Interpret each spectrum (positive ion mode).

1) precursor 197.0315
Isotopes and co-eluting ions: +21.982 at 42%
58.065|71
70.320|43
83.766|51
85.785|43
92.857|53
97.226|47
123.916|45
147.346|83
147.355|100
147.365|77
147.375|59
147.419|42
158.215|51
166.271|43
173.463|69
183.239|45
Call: Tentative composition C6H10KN2O3+. This ion alone may not settle the call. Some main peaks are unassigned, so the spectrum may be mixed. Retention time: 613 s. CE 35.

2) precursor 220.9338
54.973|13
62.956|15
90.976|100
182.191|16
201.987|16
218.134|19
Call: Reads as inorganic or metal-containing ion. (p = 0.65). Retention time: 622 s. CE 35.

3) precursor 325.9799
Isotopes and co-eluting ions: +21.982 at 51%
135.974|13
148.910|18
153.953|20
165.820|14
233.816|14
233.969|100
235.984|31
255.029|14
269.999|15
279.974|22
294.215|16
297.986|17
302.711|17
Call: Reads as inorganic or metal-containing ion. (p = 0.65). Retention time: 609 s. CE 35.

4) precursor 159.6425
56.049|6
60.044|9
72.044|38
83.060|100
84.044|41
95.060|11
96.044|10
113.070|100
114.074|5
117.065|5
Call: No confident formula. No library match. The spectrum may be mixed. Retention time: 613 s. CE 35.

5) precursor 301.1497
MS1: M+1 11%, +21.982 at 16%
113.070|16 C5H9N2O+
159.043|10 C10H7O2+
159.075|12 C6H11N2O3+
164.920|19
184.019|9
196.107|16 C9H14N3O2+
198.948|10
255.144|15 C11H19N4O3+ loss of CH2O2
301.149|100 C12H21N4O5+ (precursor)
Call: Tentative composition C12H21N4O5+. This scan alone may not settle the call. (p = 0.84). Retention time: 614 s. CE 35.

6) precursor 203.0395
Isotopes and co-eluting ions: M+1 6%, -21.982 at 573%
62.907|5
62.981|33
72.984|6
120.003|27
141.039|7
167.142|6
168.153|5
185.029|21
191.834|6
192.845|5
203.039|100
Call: Neutral losses: H2O to 185.029. No confident formula. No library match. Retention time: 612 s. CE 35.

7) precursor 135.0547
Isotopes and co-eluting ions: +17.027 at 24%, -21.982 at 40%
73.933|28
80.049|73 C5H6N+ loss of C2HNO
107.060|54 C6H7N2+ loss of CO
108.002|23
135.055|100 C7H7N2O+ (precursor)
Call: Likely formula C7H6N2O ([M+H]+, ion C7H7N2O+). (p = 0.81). Retention time: 622 s. CE 35.
Chance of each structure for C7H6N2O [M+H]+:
- 4a,7a-dihydropyrrolo[3,4-b]pyridin-7-one, O=C1N=CC2C=CC=NC12 0.11
- other 0.89

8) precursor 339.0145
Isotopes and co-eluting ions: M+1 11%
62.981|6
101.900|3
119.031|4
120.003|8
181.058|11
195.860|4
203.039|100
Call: Tentative formulas, best first: C8H12N4O7PS+ (score 0.19, explains 67%). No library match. Retention time: 609 s. CE 35.

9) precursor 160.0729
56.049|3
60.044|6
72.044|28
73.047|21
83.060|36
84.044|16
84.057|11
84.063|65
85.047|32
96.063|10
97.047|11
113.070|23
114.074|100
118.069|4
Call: No confident formula. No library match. The spectrum may be mixed. Retention time: 610 s. CE 35.

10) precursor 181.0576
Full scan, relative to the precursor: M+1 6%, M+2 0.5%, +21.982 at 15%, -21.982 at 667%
56.049|5 C3H6N+
77.033|1
97.075|31 C5H9N2+ loss of CHNaO3
119.057|12 C5H8N2Na+ loss of CH2O3
163.047|2 C6H8N2NaO2+ loss of H2O
181.058|100 C6H10N2NaO3+ (precursor)
Call: Tentative composition C6H10N2NaO3+. (p = 0.68). Retention time: 611 s. CE 35.
Chance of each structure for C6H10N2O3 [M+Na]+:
- (1,3-dimethyl-2H-imidazol-2-yl) hydrogen carbonate, CN1C=CN(C)C1OC(=O)O 0.11
- CC1=NCCC(OC(=O)O)N1 0.06
- other 0.83

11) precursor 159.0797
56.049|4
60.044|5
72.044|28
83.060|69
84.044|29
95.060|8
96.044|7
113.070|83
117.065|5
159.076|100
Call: No confident formula. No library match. Retention time: 609 s. CE 35.

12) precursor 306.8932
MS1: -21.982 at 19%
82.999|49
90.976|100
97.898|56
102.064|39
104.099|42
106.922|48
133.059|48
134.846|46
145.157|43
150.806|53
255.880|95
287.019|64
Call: Reads as inorganic or metal-containing ion. This scan alone may not settle the call. (p = 0.74). Retention time: 620 s. CE 35.

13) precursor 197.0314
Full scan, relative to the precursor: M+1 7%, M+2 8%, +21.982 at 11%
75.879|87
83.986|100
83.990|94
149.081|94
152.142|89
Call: Ion formula C6H10KN2O3+; adduct and structure open. This ion alone may not settle the call. Some main peaks are unassigned, so the spectrum may be mixed. Retention time: 610 s. CE 35.

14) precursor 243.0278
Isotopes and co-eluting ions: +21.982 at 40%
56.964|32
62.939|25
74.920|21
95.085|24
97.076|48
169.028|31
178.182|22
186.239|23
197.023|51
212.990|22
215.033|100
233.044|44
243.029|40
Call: Tentative composition C13H7O5+. Some main peaks are unassigned, so the spectrum may be mixed. Retention time: 611 s. CE 35.

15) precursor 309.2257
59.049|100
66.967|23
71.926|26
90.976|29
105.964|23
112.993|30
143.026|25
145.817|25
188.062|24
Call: Tentative composition C15H33O6+. This scan alone may not settle the call. Some main peaks are unassigned, so the spectrum may be mixed. Retention time: 612 s. CE 35.

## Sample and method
Species: Homo sapiens
Mass spectrometer: Obitrap ID-X Tribrid
Study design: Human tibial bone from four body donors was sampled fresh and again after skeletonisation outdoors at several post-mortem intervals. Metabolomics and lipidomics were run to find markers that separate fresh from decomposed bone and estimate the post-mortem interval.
Sample: method: HILIC, positive ESI, metabolomics; time: 219 days post-mortem; material: tibial bone; decomposition stage: Skeletonised; clinical group: deceased body donor
Study: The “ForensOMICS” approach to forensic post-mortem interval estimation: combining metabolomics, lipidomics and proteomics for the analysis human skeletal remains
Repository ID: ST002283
